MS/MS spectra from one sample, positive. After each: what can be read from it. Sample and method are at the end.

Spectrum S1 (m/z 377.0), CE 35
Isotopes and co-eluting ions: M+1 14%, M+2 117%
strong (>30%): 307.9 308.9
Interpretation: Reads as inorganic or metal-containing ion. This scan alone may not settle the call. Estimated probability 0.78. RT = 12.7 min

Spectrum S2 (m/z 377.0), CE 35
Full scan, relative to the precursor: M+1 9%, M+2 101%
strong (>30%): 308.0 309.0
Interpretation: Reads as inorganic or metal-containing ion. This scan alone may not settle the call. Estimated probability 0.78. RT = 12.7 min

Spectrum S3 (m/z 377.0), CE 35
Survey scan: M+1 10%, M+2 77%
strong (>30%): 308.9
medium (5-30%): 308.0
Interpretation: Reads as inorganic or metal-containing ion. This scan alone may not settle the call. Estimated probability 0.78. RT = 12.8 min

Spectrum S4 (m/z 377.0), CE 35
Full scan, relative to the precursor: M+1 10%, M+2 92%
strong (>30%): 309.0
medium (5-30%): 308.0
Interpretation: Reads as inorganic or metal-containing ion. This scan alone may not settle the call. Estimated probability 0.78. RT = 12.8 min

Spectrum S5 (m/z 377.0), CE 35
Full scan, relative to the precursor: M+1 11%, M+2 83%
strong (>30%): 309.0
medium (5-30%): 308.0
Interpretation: Reads as inorganic or metal-containing ion. This scan alone may not settle the call. Estimated probability 0.78. RT = 12.8 min

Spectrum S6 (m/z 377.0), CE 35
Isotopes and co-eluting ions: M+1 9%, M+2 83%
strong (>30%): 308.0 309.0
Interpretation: Reads as inorganic or metal-containing ion. This scan alone may not settle the call. Estimated probability 0.78. RT = 13.0 min

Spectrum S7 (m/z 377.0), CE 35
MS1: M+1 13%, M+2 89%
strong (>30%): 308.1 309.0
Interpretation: Reads as inorganic or metal-containing ion. This scan alone may not settle the call. Estimated probability 0.78. RT = 13.2 min

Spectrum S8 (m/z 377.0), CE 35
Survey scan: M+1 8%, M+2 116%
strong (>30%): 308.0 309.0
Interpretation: Reads as inorganic or metal-containing ion. This scan alone may not settle the call. Estimated probability 0.78. RT = 13.2 min

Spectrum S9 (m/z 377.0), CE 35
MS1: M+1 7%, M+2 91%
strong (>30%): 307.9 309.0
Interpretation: Reads as inorganic or metal-containing ion. This scan alone may not settle the call. Estimated probability 0.78. RT = 13.3 min

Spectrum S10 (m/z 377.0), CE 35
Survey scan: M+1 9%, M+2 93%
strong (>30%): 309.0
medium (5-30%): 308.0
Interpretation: Reads as inorganic or metal-containing ion. This scan alone may not settle the call. Estimated probability 0.78. RT = 13.3 min

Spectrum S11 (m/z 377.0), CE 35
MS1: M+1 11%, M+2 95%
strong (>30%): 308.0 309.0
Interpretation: Reads as inorganic or metal-containing ion. This scan alone may not settle the call. Estimated probability 0.78. RT = 13.3 min

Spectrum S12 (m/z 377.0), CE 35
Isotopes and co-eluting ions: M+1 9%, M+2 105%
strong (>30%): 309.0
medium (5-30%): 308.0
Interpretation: Reads as inorganic or metal-containing ion. This scan alone may not settle the call. Estimated probability 0.78. RT = 13.3 min

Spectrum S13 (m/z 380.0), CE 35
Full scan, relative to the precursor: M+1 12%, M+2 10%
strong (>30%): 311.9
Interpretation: Reads as inorganic or metal-containing ion. This scan alone may not settle the call. Estimated probability 0.78. RT = 13.4 min

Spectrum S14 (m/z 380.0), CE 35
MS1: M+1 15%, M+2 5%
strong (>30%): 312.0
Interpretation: Reads as inorganic or metal-containing ion. This scan alone may not settle the call. Estimated probability 0.78. RT = 13.4 min

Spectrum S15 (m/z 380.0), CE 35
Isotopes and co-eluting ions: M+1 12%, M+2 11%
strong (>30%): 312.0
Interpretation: Reads as inorganic or metal-containing ion. This scan alone may not settle the call. Estimated probability 0.78. RT = 13.5 min

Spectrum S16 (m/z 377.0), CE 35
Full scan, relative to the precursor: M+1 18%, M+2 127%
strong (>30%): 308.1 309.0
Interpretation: Reads as inorganic or metal-containing ion. This scan alone may not settle the call. Estimated probability 0.78. RT = 13.5 min

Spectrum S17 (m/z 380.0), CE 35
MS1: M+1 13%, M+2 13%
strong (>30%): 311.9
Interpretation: Reads as inorganic or metal-containing ion. This scan alone may not settle the call. Estimated probability 0.78. RT = 13.5 min

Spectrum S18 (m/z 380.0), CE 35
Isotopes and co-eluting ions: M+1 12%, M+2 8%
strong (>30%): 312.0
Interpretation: Reads as inorganic or metal-containing ion. This scan alone may not settle the call. Estimated probability 0.78. RT = 13.5 min

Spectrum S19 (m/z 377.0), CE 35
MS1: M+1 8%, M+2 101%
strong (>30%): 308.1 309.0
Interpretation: Reads as inorganic or metal-containing ion. This scan alone may not settle the call. Estimated probability 0.78. RT = 13.5 min

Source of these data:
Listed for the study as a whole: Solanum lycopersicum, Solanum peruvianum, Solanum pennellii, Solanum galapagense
Mass spectrometer: LTQ-FT (Thermo Fisher Scientific)
Run details: cultivar: Micro-Tom; organism: Solanum lycopersicum; tissue: fruit
Title: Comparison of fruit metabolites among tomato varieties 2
